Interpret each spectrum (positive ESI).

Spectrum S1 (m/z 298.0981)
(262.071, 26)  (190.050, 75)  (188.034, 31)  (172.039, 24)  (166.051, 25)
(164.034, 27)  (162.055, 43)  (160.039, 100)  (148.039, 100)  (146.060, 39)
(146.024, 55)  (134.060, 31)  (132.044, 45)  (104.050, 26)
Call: Reads as calcium adduct ion (CaC9H24NO5S+). Eluted at 23 s.

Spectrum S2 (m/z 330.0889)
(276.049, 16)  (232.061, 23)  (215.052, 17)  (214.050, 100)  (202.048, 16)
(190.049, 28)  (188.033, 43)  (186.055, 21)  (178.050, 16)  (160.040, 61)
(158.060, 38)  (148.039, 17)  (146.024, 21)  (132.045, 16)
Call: Reads as calcium adduct ion (CaC12H20NO7+). Eluted at 25 s.

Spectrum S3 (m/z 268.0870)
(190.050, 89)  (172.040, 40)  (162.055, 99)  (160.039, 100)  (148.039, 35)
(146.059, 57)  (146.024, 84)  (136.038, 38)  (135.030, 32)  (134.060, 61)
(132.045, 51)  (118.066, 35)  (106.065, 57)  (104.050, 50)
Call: Reads as calcium adduct ion (CaC11H18NO4+). Eluted at 23 s.

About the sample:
Species: Homo sapiens
Acquired on: maXis
Preparation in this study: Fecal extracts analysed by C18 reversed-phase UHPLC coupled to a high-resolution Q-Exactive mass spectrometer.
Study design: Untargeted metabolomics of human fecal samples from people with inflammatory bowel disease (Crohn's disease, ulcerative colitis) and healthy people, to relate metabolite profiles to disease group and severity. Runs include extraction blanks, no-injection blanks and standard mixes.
Sample: clinical group: ulcerative colitis; material: feces
Study: IBD Severity Part 2 Human Samples
